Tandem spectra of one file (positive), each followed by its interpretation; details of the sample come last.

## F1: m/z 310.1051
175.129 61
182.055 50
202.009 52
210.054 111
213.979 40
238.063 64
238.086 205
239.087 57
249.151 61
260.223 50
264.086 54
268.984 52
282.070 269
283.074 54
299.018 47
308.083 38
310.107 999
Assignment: Ion formula probably C18H16NO4+. A better scan would help confirm this. Retention time: 2.4 min.

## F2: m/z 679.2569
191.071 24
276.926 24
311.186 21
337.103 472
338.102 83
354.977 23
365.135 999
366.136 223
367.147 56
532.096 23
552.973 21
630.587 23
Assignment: No formula scored well. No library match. Retention time: 3.1 min.

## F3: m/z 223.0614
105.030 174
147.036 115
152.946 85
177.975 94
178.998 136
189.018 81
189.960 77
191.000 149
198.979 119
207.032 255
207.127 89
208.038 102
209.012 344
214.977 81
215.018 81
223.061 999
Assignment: Reads as siloxane background ion. A better scan would help confirm this. Retention time: 3.6 min.

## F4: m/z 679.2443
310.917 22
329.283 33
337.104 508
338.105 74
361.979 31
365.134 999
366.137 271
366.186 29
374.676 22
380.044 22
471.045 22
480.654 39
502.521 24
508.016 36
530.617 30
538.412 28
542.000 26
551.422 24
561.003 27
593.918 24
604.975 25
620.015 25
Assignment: No formula scored well. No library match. Retention time: 2.0 min.

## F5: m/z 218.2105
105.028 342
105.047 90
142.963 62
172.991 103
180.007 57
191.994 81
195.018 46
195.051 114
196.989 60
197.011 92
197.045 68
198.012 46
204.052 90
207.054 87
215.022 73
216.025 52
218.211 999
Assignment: Ion formula probably C12H28NO2+. A better scan would help confirm this. Retention time: 2.9 min.

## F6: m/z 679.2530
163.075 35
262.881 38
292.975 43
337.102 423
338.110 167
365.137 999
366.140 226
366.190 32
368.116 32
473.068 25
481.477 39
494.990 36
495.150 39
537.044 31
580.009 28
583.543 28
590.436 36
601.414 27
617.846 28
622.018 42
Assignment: Candidate ion formulas, none certain: C33H43O15+ (64% of fragment height). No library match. Retention time: 1.6 min.

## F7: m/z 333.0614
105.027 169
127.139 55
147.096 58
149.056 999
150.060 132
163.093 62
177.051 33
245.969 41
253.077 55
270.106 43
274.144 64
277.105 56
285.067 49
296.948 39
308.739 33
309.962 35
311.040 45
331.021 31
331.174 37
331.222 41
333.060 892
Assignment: [M+Na]+ of C12H14N4O4S; best candidate, uncertain: Sulfadimethoxine, COc1cc(NS(=O)(=O)c2ccc(N)cc2)nc(OC)n1. This ion alone may not settle the call. Retention time: 3.0 min.
Assigned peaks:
253.077 C10H13N4O2S+
285.067 C10H13N4O4S+
333.060 C12H14N4NaO4S+ precursor

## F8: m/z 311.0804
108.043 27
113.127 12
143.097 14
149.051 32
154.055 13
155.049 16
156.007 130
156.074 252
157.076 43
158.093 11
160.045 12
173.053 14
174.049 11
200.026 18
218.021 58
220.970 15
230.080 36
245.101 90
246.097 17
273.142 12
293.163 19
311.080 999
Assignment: Likely Sulfadimethoxine, COc1cc(NS(=O)(=O)c2ccc(N)cc2)nc(OC)n1 (C12H14N4O4S, [M+H]+). Class: Benzene and substituted derivatives. Retention time: 3.0 min.
Ranked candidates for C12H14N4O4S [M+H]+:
Sulfadimethoxine, COc1cc(NS(=O)(=O)c2ccc(N)cc2)nc(OC)n1 (0.77)
Sulfadoxine, COc1ncnc(NS(=O)(=O)c2ccc(N)cc2)c1OC (0.07)
sulphamoprine, COc1cc(OC)nc(NS(=O)(=O)c2ccc(N)cc2)n1 (0.06)
not listed (0.10)
Assigned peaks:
108.043 C6H6NO+
200.026 C10H6N3S+
218.021 C6H8N3O4S+ (piece *S(=O)(=O)Nc1cc(OC)nc(OC)n1)
245.101 C12H13N4O2+
311.080 C12H15N4O4S+ precursor

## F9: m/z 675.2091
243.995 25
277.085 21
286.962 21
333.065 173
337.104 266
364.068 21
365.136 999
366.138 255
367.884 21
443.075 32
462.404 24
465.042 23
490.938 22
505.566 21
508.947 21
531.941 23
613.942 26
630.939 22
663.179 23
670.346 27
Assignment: Candidate ion formulas, none certain: C22H44O21P+ (72% of fragment height). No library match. Retention time: 3.0 min.

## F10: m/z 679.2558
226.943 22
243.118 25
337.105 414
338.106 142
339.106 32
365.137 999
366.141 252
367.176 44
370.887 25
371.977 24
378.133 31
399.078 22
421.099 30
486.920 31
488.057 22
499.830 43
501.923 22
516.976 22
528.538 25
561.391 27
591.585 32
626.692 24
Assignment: Candidate ion formulas, none certain: C33H43O15+ (68% of fragment height); C31H44NaO15+ (71% of fragment height). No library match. Retention time: 2.5 min.

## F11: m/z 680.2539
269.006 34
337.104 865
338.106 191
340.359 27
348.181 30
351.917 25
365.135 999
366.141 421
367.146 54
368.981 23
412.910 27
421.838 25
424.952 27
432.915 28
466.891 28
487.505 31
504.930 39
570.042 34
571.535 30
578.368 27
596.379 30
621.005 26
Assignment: Candidate ion formulas, none certain: C32H42NO15+ (65% of fragment height). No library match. Retention time: 1.9 min.

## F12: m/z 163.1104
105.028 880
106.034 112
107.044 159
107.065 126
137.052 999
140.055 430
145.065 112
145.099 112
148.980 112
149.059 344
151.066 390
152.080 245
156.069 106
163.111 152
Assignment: Ion formula probably C11H15O+. A better scan would help confirm this. Some main peaks are unassigned, so the spectrum may be mixed. Retention time: 3.3 min.

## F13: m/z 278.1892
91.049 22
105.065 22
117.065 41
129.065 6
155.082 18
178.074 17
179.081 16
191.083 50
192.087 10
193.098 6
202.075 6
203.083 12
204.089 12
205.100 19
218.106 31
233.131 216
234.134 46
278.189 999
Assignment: Composition C20H24N+; not identified further. Class: Dibenzocycloheptenes. A better scan would help confirm this. Retention time: 3.4 min.
Assigned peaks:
191.083 C15H11+
205.100 C16H13+
233.131 C18H17+
278.189 C20H24N+ precursor

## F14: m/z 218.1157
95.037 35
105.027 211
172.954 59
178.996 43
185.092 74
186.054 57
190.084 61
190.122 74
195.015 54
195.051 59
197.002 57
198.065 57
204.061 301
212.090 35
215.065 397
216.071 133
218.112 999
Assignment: Neutral losses: CO to 190.122, C2H4 to 190.084. No formula scored well. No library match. Retention time: 4.0 min.

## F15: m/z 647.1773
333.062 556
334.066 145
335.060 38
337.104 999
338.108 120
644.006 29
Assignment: Candidate ion formulas, none certain: C27H35O18+ (94% of fragment height). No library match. Retention time: 3.0 min.

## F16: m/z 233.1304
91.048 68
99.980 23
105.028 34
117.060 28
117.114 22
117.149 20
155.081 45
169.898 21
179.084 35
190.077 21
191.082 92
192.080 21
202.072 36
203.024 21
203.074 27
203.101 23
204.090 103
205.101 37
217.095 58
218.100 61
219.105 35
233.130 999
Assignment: Composition C18H17+; not identified further. A better scan would help confirm this. Retention time: 3.4 min.

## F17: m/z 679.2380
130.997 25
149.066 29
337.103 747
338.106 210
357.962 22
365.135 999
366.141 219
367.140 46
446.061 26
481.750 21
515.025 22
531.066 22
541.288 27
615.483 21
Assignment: Ion formula probably C34H40NaO13+. This ion alone may not settle the call. Retention time: 3.2 min.

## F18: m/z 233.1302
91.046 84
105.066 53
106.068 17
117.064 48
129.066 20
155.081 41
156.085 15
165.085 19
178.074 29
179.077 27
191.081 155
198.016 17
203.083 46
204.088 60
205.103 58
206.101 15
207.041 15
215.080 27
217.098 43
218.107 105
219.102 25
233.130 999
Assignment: Composition C18H17+; not identified further. A better scan would help confirm this. Retention time: 3.4 min.

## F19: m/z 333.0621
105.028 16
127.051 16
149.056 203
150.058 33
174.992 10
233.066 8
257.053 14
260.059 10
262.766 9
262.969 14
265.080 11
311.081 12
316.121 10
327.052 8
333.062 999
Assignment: [M+Na]+ of C12H14N4O4S; best candidate, uncertain: Sulfadimethoxine, COc1cc(NS(=O)(=O)c2ccc(N)cc2)nc(OC)n1. This ion alone may not settle the call. Retention time: 3.0 min.
Assigned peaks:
105.028 C2H5N2O3+
333.062 C12H14N4NaO4S+ precursor

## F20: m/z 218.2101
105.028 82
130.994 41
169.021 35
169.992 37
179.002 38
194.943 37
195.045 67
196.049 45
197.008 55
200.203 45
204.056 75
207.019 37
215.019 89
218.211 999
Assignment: Ion formula probably C12H28NO2+. A better scan would help confirm this. Retention time: 2.9 min.

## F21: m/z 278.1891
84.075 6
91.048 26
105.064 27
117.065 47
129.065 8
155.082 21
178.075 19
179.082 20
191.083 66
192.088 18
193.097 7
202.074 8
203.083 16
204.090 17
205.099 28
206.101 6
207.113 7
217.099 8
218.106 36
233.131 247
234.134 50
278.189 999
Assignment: Composition C20H24N+; not identified further. Class: Dibenzocycloheptenes. A better scan would help confirm this. Retention time: 3.4 min.
Assigned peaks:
205.099 C16H13+
233.131 C18H17+
278.189 C20H24N+ precursor

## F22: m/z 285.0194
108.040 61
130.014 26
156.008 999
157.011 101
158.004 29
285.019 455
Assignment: Likely Sulfachloropyridazine, Nc1ccc(S(=O)(=O)Nc2ccc(Cl)nn2)cc1 (C10H9ClN4O2S, [M+H]+). Class: Benzene and substituted derivatives. Retention time: 2.6 min.
Ranked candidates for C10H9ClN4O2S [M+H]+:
Sulfachloropyridazine, Nc1ccc(S(=O)(=O)Nc2ccc(Cl)nn2)cc1 (0.89)
Sulfaclozine, Nc1ccc(S(=O)(=O)Nc2cncc(Cl)n2)cc1 (0.04)
not listed (0.07)

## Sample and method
Organism: Homo sapiens
MS platform: maXis
Study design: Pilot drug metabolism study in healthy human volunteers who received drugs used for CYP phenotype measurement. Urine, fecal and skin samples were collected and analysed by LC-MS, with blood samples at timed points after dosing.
Run type: standard
Project: DrugMetabolism
Tags: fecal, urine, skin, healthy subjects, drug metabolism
